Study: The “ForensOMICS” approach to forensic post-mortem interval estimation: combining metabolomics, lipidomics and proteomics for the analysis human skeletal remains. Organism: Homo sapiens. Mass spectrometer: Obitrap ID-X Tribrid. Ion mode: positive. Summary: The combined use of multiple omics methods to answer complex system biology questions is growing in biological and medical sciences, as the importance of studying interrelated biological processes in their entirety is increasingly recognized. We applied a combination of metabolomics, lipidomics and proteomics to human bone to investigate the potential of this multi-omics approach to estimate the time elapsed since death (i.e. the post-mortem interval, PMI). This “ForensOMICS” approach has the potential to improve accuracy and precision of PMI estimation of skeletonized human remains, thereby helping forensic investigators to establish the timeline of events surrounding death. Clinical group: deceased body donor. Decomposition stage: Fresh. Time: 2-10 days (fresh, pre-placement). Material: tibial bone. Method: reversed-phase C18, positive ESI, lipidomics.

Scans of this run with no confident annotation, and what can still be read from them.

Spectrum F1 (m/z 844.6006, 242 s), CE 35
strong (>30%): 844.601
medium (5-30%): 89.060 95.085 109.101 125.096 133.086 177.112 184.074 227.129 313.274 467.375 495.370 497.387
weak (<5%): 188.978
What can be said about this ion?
By mass alone: 133.086 C6H13O3+, 125.096 C8H13O+, 109.101 C8H13+, 95.085 C7H11+, 89.060 C4H9O2+. Often a marker: 133.086 (polyethylene glycol unit), 89.060 (polyethylene glycol unit); isomers are possible. The spectrum may be mixed.

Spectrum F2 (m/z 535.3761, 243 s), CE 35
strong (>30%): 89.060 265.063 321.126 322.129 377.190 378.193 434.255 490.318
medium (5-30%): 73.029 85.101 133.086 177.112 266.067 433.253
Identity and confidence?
Losses from the precursor: C2H7N to 490.318. By mass alone: 133.086 C6H13O3+, 89.060 C4H9O2+, 85.101 C6H13+, 73.029 C3H5O2+. Often a marker: 133.086 (polyethylene glycol unit), 89.060 (polyethylene glycol unit); isomers are possible. The spectrum may be mixed.

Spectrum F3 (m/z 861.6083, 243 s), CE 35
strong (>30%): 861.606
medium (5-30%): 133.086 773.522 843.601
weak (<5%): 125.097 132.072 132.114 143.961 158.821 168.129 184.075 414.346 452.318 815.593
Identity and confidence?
By mass alone: 133.086 C6H13O3+, 132.114 C5H14N3O+. Often a marker: 133.086 (polyethylene glycol unit); isomers are possible. The spectrum may be mixed.

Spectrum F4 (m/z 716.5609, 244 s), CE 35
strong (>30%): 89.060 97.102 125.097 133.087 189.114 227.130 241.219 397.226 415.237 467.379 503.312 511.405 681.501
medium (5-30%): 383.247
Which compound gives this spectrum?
By mass alone: 97.102 C7H13+, 89.060 C4H9O2+. Often a marker: 89.060 (polyethylene glycol unit); isomers are possible. The spectrum may be mixed.

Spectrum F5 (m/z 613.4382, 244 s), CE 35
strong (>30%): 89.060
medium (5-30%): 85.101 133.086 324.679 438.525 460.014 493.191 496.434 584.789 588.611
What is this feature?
By mass alone: 133.086 C6H13O3+, 89.060 C4H9O2+, 85.101 C6H13+. Often a marker: 133.086 (polyethylene glycol unit), 89.060 (polyethylene glycol unit); isomers are possible.

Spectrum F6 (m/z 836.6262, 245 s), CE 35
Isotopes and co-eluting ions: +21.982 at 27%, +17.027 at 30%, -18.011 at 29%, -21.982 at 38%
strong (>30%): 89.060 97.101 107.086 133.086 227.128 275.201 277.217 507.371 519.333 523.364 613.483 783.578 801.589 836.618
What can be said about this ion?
Losses from the precursor: H2O + NH3 to 801.589. By mass alone: 133.086 C6H13O3+, 107.086 C8H11+, 97.101 C7H13+, 89.060 C4H9O2+. Often a marker: 133.086 (polyethylene glycol unit), 89.060 (polyethylene glycol unit); isomers are possible.

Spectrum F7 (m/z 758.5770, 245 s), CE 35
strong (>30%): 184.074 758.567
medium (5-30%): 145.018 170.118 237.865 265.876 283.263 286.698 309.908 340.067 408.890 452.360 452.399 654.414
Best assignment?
By mass alone: 170.118 C9H16NO2+.

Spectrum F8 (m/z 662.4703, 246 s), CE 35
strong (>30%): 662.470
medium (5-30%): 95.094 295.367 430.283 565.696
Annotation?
Tentative composition C31H68NO13+. This scan alone may not settle the call.

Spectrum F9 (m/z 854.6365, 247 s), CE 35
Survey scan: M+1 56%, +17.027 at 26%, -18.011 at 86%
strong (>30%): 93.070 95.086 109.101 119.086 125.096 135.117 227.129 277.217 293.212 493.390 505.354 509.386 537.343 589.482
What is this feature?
By mass alone: 125.096 C8H13O+, 119.086 C9H11+, 109.101 C8H13+, 95.086 C7H11+, 93.070 C7H9+.

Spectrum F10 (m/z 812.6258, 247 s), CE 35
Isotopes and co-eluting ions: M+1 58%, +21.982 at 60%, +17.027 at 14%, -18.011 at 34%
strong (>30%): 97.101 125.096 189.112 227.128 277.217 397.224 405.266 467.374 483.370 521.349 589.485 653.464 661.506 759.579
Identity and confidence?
C46H86NO10+; most likely C46H82O10 as [M+NH4]+. No structure assigned. (p = 0.73).
Peak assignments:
97.101 C7H13+
125.096 C8H13O+
189.112 C9H17O4+
227.128 C12H19O4+
277.217 C18H29O2+
397.224 C21H33O7+
405.266 C24H37O5+
467.374 C28H51O5+
483.370 C28H51O6+
589.485 C37H65O5+
653.464 C37H65O9+
759.579 C46H79O8+

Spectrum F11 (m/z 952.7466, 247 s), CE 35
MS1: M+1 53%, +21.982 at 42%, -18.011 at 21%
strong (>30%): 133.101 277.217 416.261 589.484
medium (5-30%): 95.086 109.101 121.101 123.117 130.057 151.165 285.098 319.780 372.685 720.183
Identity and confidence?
By mass alone: 133.101 C10H13+, 123.117 C9H15+, 109.101 C8H13+, 95.086 C7H11+.

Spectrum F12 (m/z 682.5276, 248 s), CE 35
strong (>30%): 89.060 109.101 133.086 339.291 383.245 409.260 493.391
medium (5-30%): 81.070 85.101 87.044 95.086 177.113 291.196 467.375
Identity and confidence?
Tentative composition C39H72NO8+. This scan alone may not settle the call. (p = 0.74) The spectrum may be mixed.
Peak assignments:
81.070 C6H9+
85.101 C6H13+
87.044 C4H7O2+
95.086 C7H11+
109.101 C8H13+
291.196 C18H27O3+
339.291 C21H39O3+
383.245 C21H35O6+
409.260 C23H37O6+
467.375 C28H51O5+
493.391 C30H53O5+

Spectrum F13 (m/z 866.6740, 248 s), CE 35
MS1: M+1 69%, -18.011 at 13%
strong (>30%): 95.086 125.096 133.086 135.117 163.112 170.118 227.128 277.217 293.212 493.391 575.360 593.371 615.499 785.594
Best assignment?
By mass alone: 170.118 C9H16NO2+, 163.112 C11H15O+, 133.086 C6H13O3+, 125.096 C8H13O+, 95.086 C7H11+. Often a marker: 133.086 (polyethylene glycol unit); isomers are possible.

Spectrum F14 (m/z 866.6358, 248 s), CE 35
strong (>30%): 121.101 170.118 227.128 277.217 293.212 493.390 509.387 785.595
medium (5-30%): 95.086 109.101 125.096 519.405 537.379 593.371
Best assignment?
By mass alone: 170.118 C9H16NO2+, 125.096 C8H13O+, 109.101 C8H13+, 95.086 C7H11+. The spectrum may be mixed.

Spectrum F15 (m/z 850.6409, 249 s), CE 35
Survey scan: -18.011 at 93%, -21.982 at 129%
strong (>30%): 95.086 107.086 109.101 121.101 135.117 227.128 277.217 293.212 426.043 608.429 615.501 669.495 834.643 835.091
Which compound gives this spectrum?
By mass alone: 109.101 C8H13+, 107.086 C8H11+, 95.086 C7H11+.

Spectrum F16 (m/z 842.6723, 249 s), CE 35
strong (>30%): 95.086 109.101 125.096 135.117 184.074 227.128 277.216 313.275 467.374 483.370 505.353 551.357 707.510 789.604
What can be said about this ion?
By mass alone: 125.096 C8H13O+, 109.101 C8H13+, 95.086 C7H11+. The spectrum may be mixed.

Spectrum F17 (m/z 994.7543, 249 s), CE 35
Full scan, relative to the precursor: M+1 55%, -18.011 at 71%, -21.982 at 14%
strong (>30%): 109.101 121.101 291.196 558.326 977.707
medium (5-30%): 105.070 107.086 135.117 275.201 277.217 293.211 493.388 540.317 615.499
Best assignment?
By mass alone: 109.101 C8H13+, 107.086 C8H11+, 105.070 C8H9+.

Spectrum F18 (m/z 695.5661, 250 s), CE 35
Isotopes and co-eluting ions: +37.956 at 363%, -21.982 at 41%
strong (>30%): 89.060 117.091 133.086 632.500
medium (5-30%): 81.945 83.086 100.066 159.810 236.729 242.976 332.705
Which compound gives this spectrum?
By mass alone: 133.086 C6H13O3+, 117.091 C6H13O2+, 89.060 C4H9O2+, 83.086 C6H11+. Often a marker: 133.086 (polyethylene glycol unit), 89.060 (polyethylene glycol unit); isomers are possible.

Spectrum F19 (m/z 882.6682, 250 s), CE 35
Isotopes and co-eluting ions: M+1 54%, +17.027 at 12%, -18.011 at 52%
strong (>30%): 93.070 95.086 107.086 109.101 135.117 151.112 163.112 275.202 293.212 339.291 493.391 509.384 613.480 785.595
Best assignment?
By mass alone: 163.112 C11H15O+, 151.112 C10H15O+, 109.101 C8H13+, 107.086 C8H11+, 95.086 C7H11+, 93.070 C7H9+.

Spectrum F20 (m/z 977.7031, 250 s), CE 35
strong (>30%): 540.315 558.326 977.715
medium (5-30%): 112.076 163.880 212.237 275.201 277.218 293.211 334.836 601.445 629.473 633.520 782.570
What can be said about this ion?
By mass alone: 112.076 C6H10NO+. The spectrum may be mixed.

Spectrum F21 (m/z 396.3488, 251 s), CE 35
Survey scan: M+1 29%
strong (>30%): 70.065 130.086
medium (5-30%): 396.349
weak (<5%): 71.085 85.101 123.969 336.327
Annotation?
Tentative composition C24H46NO3+. This scan alone may not settle the call. (p = 0.70).
Peak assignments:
70.065 C4H8N+
130.086 C6H12NO2+
396.349 precursor
Candidates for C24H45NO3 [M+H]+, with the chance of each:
CCCCCCCCCCCCCCOC(=O)C1CCCN1C(=O)CCCC (10%)
something else (90%)

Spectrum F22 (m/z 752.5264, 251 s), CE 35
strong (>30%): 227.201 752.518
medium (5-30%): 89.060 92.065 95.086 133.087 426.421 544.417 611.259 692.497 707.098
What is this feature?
By mass alone: 133.087 C6H13O3+, 95.086 C7H11+, 89.060 C4H9O2+. Often a marker: 133.087 (polyethylene glycol unit), 89.060 (polyethylene glycol unit); isomers are possible.

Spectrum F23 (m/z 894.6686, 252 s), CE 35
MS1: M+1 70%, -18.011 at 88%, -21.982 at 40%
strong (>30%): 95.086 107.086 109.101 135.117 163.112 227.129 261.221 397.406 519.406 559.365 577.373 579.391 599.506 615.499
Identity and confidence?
Tentative composition C51H92NO11+. (p = 0.52).
Peak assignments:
95.086 C7H11+
107.086 C8H11+
109.101 C8H13+
163.112 C11H15O+
227.129 C12H19O4+
261.221 C18H29O+
397.406 C26H53O2+
519.406 C32H55O5+
577.373 C33H53O8+
579.391 C33H55O8+
599.506 C39H67O4+
615.499 C39H67O5+

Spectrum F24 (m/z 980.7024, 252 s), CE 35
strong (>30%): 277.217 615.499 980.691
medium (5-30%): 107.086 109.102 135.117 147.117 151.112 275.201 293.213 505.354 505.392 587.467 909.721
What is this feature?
By mass alone: 151.112 C10H15O+, 147.117 C11H15+, 109.102 C8H13+, 107.086 C8H11+. The spectrum may be mixed.

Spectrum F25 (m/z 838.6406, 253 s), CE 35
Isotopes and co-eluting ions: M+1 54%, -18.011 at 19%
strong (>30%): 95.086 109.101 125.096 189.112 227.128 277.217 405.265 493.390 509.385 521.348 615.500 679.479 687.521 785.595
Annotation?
By mass alone: 125.096 C8H13O+, 109.101 C8H13+, 95.086 C7H11+.

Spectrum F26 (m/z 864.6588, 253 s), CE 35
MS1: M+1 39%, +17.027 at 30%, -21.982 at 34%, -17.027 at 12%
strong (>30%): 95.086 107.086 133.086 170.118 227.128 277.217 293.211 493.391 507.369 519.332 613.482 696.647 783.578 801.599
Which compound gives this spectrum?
By mass alone: 170.118 C9H16NO2+, 133.086 C6H13O3+, 107.086 C8H11+, 95.086 C7H11+. Often a marker: 133.086 (polyethylene glycol unit); isomers are possible.

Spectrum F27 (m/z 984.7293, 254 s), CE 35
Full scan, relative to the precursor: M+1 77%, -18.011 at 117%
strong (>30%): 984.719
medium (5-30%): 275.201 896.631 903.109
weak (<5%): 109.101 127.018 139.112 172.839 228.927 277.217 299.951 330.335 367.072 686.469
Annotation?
By mass alone: 139.112 C9H15O+, 109.101 C8H13+.

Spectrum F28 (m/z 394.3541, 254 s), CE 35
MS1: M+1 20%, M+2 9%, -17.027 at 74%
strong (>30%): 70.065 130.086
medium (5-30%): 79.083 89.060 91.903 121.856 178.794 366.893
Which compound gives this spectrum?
By mass alone: 130.086 C6H12NO2+, 89.060 C4H9O2+, 70.065 C4H8N+. Often a marker: 89.060 (polyethylene glycol unit), 70.065 (proline immonium); isomers are possible.

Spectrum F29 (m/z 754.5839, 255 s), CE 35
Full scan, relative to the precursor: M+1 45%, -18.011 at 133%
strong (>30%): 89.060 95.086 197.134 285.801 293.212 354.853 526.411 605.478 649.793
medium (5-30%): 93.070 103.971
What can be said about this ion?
Ranked ion formulas (unconfirmed): C43H80NO9+, score 0.54. If right, neutral C43H79NO9, [M+H]+. Assuming C43H80NO9+: fragment formulas: 605.478 C37H65O6+, 526.411 C30H56NO6+, 293.212 C18H29O3+, 197.134 C15H17+, 95.086 C7H11+, 93.070 C7H9+.
